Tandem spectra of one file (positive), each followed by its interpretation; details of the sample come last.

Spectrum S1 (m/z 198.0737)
strong (>30%): 152.0685 [C6H11NNaO2+] 198.0738 [C7H13NNaO4+ precursor]
medium (5-30%): 85.0285 [C4H5O2+] 97.0285 [C5H5O2+] 98.9753 116.9861 129.0185 [C5H5O4+] 134.9962 146.9968 161.0121 170.9970 174.0181 174.9848 180.0644 190.9865
weak (<5%): 73.0287 81.0335 [C5H5O+] 109.0285 110.9754 119.0173 127.0390 [C6H7O3+] 128.0232 128.9863 138.0073 138.0551 140.0706 141.0184 143.0015 145.0498 147.0130 158.9967 172.9758 177.0071 183.0233 184.9766 189.0077
Best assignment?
Ion C7H13NNaO4+, likely [M+Na]+ of C7H13NO4; structure open. RT = 3.4 min.
Structure candidates for C7H13NO4 [M+Na]+, most likely first: 2-aminoheptanedioic acid, NC(CCCCC(=O)O)C(=O)O, p=11% | 2-[[(1R)-1-carboxyethyl]amino]butanoic acid, CCC(NC(C)C(=O)O)C(=O)O, p=3% | none of these, p=86%

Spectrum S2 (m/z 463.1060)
strong (>30%): 243.0475 [C8H12NaO7+] 463.1057 [C16H24NaO14+ precursor]
medium (5-30%): 389.0689 [C13H18NaO12+]
weak (<5%): 195.0262 225.0371 [C8H10NaO6+] 226.0452 227.0527 [C8H12NaO6+] 299.0410 299.0723 327.0319 403.0856 [C14H20NaO12+] 445.0944 [C16H22NaO13+]
What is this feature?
Best ion formula, uncertain: C16H24NaO14+. RT = 3.3 min

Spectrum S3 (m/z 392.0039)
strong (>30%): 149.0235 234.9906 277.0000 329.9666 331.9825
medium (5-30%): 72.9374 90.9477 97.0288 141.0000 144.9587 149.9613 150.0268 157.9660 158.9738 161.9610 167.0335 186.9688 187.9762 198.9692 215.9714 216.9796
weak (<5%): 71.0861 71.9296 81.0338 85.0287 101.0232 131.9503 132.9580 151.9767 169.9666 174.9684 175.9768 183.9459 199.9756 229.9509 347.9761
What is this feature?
Reads as inorganic or metal-containing ion. RT = 3.4 min

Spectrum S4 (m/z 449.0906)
strong (>30%): 449.0908 [C15H22NaO14+ precursor]
medium (5-30%): 229.0320 [C7H10NaO7+] 243.0476 [C8H12NaO7+] 375.0536 [C12H16NaO12+] 389.0696 [C13H18NaO12+] 431.0793 [C15H20NaO13+]
weak (<5%): 148.1123 169.0109 [C5H6NaO5+] 212.0300 225.0374 [C8H10NaO6+] 226.0440 285.0582 [C10H14NaO8+] 299.0728 [C11H16NaO8+] 357.0444
What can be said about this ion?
Best ion formula, uncertain: C15H22NaO14+. RT = 3.4 min

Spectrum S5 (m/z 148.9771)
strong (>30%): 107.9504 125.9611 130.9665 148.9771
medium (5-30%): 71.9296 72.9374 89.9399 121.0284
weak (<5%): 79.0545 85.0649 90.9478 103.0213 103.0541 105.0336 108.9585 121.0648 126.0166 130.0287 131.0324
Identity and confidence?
Reads as iron adduct ion (FeC2H7NO3+). RT = 3.4 min

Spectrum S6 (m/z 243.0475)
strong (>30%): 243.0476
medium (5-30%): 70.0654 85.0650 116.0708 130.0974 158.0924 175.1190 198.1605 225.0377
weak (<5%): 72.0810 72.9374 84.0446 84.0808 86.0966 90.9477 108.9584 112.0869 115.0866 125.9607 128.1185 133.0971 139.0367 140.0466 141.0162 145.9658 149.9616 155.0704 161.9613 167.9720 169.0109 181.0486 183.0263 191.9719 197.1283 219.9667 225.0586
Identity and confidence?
Losses from the precursor: H2O to 225.0377, C2H4O2 to 183.0263. Fragments with one fitting formula: 85.0650 C5H9O+, 84.0446 C4H6NO+. RT = 3.3 min

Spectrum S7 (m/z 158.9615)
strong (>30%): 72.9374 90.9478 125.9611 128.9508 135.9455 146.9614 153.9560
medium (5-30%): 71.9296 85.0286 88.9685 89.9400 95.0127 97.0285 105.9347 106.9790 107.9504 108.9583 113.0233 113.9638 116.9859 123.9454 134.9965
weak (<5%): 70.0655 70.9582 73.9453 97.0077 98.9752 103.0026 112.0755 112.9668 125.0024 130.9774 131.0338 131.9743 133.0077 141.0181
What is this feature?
Reads as inorganic or metal-containing ion. RT = 3.3 min

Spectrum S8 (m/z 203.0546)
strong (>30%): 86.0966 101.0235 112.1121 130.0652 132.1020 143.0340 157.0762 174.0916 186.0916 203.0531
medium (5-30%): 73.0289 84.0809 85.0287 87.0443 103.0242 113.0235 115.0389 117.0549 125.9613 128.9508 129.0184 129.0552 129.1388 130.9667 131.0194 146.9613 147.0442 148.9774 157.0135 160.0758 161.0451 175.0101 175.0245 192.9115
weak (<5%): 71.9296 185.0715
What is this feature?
Losses from the precursor: C2H4 to 175.0245, C2H2O to 161.0451, C2H6O to 157.0135, C2H4O2 to 143.0340. Fragments with one fitting formula: 157.0135 C6H5O5+, 143.0340 C6H7O4+, 129.0552 C6H9O3+, 129.0184 C5H5O4+, 117.0549 C5H9O3+, 115.0389 C5H7O3+, 113.0235 C5H5O3+, 101.0235 C4H5O3+, 87.0443 C4H7O2+, 85.0287 C4H5O2+, 73.0289 C3H5O2+. RT = 3.4 min

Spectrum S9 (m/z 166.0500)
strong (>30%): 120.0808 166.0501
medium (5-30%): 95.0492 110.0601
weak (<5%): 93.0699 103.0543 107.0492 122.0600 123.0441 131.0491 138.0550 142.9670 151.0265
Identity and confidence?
The ion is C8H8NO3+. This scan alone may not settle the call. RT = 3.3 min

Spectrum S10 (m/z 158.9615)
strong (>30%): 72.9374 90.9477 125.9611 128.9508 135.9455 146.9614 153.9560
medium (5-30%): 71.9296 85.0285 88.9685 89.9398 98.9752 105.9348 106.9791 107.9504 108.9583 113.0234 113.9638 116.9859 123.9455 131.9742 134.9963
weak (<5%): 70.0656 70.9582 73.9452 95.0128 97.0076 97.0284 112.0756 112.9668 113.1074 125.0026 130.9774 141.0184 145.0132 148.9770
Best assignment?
Reads as inorganic or metal-containing ion. RT = 3.4 min

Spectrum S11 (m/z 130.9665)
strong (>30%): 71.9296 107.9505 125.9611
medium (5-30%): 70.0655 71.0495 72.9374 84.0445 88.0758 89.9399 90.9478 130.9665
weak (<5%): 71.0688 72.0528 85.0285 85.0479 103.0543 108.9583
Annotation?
Reads as inorganic or metal-containing ion. RT = 3.4 min

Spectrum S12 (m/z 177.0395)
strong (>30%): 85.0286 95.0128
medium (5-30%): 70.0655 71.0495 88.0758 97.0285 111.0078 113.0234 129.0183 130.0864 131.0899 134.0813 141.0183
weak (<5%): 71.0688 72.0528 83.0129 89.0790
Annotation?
Losses from the precursor: 2 H2O to 141.0183. Fragments with one fitting formula: 129.0183 C5H5O4+, 113.0234 C5H5O3+, 111.0078 C5H3O3+, 97.0285 C5H5O2+, 85.0286 C4H5O2+, 71.0495 C4H7O+. RT = 3.3 min

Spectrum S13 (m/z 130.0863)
strong (>30%): 70.0655 [C4H8N+] 71.0495 [C4H7O+] 84.0446 [C4H6NO+] 97.0077 125.9611
medium (5-30%): 71.9296 72.9374 84.0809 [C5H10N+] 88.0758 [C4H10NO+] 89.9400 107.9505 120.0238 130.0863 [C6H12NO2+ precursor]
weak (<5%): 78.9972 90.9478 102.0221 107.0009 108.9582 112.0756
Identity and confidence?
Ion C6H12NO2+, likely [M+H]+ of C6H11NO2; structure open. RT = 3.5 min.
Structure candidates for C6H11NO2 [M+H]+, most likely first: 4-Acetamidobutanal, CC(=O)NCCCC=O, p=19% | none of these, p=81%

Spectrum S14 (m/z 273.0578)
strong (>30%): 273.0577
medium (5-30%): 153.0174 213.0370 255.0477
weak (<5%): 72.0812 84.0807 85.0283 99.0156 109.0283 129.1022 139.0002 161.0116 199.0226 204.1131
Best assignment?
Losses from the precursor: H2O to 255.0477, C2H4O2 to 213.0370. Fragments with one fitting formula: 109.0283 C6H5O2+, 85.0283 C4H5O2+, 72.0812 C4H10N+. RT = 3.3 min

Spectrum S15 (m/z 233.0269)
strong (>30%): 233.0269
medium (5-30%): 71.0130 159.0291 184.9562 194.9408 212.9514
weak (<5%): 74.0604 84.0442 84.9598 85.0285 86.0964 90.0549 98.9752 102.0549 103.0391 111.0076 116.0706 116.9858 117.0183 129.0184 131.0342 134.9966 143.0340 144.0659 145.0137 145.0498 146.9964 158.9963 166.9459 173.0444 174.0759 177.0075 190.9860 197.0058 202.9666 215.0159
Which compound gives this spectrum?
Ion C6H10NaO8+, likely [M+Na]+ of C6H10O8; structure open. RT = 3.4 min

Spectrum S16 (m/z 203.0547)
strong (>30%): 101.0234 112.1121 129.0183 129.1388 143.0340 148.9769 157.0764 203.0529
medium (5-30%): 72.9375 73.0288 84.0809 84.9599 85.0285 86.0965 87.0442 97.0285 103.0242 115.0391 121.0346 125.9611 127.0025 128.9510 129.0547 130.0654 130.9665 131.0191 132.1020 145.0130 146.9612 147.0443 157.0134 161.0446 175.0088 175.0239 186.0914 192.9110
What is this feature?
Losses from the precursor: C2H4 to 175.0239, C2H6O to 157.0134, C2H4O2 to 143.0340, C2H2O3 to 129.0547. Fragments with one fitting formula: 161.0446 C6H9O5+, 157.0134 C6H5O5+, 143.0340 C6H7O4+, 129.0547 C6H9O3+, 129.0183 C5H5O4+, 127.0025 C5H3O4+, 115.0391 C5H7O3+, 101.0234 C4H5O3+, 97.0285 C5H5O2+, 87.0442 C4H7O2+, 85.0285 C4H5O2+, 73.0288 C3H5O2+. RT = 3.3 min

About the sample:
Species: Solanum lycopersicum
MS platform: Q Exactive
Time: 2 days post planting
Extract: methanol-water (1:1)
Method: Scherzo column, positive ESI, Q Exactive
Material: Seedling
Dataset: Tomato Endophyte Positive Mode
Tags: Tomato, Endophyte
Repository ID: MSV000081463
